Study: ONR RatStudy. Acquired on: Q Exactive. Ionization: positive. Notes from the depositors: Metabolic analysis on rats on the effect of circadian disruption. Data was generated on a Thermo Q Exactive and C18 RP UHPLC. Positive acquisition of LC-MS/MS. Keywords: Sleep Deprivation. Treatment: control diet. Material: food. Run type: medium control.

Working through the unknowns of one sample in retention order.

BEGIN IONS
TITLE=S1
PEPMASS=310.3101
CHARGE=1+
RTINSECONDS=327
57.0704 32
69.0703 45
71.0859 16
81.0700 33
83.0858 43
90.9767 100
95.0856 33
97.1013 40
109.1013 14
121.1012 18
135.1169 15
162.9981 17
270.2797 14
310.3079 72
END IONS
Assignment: Small ions: 109.1013 C8H13+, 97.1013 C7H13+, 95.0856 C7H11+, 83.0858 C6H11+, 81.0700 C6H9+, 71.0859 C5H11+, 69.0703 C5H9+, 57.0704 C4H9+. No formula scored well. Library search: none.

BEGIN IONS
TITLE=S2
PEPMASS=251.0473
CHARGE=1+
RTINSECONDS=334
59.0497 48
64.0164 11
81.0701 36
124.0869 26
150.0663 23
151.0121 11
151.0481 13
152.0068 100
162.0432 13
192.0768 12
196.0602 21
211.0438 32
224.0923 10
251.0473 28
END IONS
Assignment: Small ions: 81.0701 C6H9+, 59.0497 C3H7O+. No formula scored well. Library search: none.

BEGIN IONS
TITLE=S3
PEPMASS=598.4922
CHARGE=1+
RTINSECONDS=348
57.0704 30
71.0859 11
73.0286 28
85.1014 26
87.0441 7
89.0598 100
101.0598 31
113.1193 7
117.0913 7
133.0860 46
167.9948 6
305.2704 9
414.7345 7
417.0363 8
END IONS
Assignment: Tentatively CCCCCCCCCCCCCCCOCCOCCOCCOCCOCCOCCOCCOCCO or a related isomer (C31H64O9, [M+NH4]+). Class: Organooxygen compounds.
Peak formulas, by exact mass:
- 57.0704 = C4H9+
- 71.0859 = C5H11+
- 73.0286 = C3H5O2+
- 85.1014 = C6H13+
- 87.0441 = C4H7O2+
- 101.0598 = C5H9O2+
- 117.0913 = C6H13O2+
- 305.2704 = C17H37O4+
Ranked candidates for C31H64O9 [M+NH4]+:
- CCCCCCCCCCCCCCCOCCOCCOCCOCCOCCOCCOCCOCCO (0.61)
- not listed (0.39)

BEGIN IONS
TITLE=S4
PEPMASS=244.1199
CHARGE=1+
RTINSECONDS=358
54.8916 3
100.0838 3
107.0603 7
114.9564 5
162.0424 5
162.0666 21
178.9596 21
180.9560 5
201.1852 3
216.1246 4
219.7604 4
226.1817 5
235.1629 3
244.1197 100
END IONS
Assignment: Precursor loses CO to 216.1246. Small ions: 107.0603 C6H7N2+. No formula scored well. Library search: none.

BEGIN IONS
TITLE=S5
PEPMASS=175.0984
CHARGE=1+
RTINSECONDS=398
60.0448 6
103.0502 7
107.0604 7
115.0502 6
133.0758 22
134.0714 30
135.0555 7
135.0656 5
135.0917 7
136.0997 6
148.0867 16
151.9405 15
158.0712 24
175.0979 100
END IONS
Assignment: Ion formula probably C9H11N4+.
Peak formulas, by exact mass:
- 107.0604 = C6H7N2+ (C3H4N2 lost)
- 133.0758 = C8H9N2+ (CH2N2 lost)
- 134.0714 = C7H8N3+ (C2H3N lost)
- 135.0656 = C6H7N4+ (C3H4 lost)
- 135.0917 = C8H11N2+ (CN2 lost)
- 148.0867 = C8H10N3+ (HCN lost)
- 158.0712 = C9H8N3+ (NH3 lost)
- 175.0979 = C9H11N4+ (precursor)

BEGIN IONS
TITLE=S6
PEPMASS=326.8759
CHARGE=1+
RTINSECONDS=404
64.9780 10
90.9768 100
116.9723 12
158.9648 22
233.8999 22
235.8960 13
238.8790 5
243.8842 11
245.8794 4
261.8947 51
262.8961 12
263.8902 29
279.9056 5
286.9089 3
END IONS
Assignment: Likely inorganic or metal-containing ion.

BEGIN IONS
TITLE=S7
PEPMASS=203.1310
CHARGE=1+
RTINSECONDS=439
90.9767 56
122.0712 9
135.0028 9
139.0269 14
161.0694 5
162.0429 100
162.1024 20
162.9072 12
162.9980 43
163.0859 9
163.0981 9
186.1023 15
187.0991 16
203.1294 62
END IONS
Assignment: Ion formula probably C11H15N4+. The call may need more than this one scan. Some main peaks are unassigned, so the spectrum may be mixed.

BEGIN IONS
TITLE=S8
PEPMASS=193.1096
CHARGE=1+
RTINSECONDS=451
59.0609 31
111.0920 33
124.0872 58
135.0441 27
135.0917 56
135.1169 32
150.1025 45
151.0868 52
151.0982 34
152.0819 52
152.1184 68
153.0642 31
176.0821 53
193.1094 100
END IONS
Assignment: Ion formula probably C9H13N4O+. This scan alone may not settle the call.
Peak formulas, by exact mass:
- 59.0609 = C2H7N2+
- 111.0920 = C6H11N2+ (C3H2N2O lost)
- 124.0872 = C6H10N3+ (C3H3NO lost)
- 135.0917 = C8H11N2+ (CH2N2O lost)
- 150.1025 = C8H12N3+ (HNCO lost)
- 151.0868 = C8H11N2O+ (CH2N2 lost)
- 151.0982 = C7H11N4+ (C2H2O lost)
- 152.0819 = C7H10N3O+ (C2H3N lost)
- 176.0821 = C9H10N3O+ (NH3 lost)
- 193.1094 = C9H13N4O+ (precursor)

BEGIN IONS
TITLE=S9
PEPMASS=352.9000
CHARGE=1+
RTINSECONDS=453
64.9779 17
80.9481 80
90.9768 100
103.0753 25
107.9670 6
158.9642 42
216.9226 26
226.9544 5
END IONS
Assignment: Likely inorganic or metal-containing ion.

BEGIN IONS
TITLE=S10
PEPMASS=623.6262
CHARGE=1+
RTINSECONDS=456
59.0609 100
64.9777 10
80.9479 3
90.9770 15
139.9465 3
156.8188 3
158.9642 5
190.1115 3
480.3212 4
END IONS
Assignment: Small ions: 59.0609 C2H7N2+. Tentative formulas, best first: C43H79N2+, score 0.21. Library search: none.

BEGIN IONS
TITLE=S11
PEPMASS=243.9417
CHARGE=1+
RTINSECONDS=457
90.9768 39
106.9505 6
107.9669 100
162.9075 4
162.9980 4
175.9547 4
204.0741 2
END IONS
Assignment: Likely inorganic or metal-containing ion.
